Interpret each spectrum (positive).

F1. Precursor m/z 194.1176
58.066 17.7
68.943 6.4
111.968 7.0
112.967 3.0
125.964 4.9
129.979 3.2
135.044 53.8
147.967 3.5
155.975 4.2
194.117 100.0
Likely formula C11H15NO2 ([M+H]+, ion C11H16NO2+). A better scan would help confirm this. Estimated probability 0.84. RT 8.3 min.
Fragment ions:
  58.066 C3H8N+
  135.044 C8H7O2+ (loss of C3H9N)
  194.117 C11H16NO2+ precursor

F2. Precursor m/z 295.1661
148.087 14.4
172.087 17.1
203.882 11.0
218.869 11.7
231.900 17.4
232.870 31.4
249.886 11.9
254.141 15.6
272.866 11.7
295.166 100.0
Fragments with one fitting formula: 148.087 C8H10N3+. RT 8.3 min.

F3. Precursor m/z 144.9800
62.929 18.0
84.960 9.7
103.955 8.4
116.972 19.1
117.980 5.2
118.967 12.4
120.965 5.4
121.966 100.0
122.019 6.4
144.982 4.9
Likely inorganic or metal-containing ion. Estimated probability 0.80. RT 8.3 min.

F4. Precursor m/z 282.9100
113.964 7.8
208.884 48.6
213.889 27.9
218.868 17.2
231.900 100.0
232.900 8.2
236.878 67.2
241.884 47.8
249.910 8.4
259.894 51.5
Likely inorganic or metal-containing ion. Estimated probability 0.80. RT 8.3 min.

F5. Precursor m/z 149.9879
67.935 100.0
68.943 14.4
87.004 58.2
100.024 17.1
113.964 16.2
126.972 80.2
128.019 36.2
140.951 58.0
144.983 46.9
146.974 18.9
Likely inorganic or metal-containing ion. Estimated probability 0.80. RT 8.3 min.

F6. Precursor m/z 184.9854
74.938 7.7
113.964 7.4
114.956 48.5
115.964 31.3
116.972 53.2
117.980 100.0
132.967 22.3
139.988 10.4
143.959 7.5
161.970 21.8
Likely inorganic or metal-containing ion. Estimated probability 0.80. RT 8.3 min.

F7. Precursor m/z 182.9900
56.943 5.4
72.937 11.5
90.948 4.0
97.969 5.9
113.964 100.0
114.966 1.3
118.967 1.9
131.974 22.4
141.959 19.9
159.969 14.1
Likely inorganic or metal-containing ion. Estimated probability 0.80. RT 8.3 min.

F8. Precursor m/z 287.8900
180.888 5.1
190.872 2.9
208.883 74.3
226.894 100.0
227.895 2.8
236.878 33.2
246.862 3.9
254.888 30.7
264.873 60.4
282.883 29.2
Likely inorganic or metal-containing ion. Estimated probability 0.80. RT 8.3 min.

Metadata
MS platform: Q Exactive
Study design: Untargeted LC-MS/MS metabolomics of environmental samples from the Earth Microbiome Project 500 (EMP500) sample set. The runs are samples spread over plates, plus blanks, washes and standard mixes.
Run type: blank
Method: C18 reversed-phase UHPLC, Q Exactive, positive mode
Title: EMP 500 Metabolomics
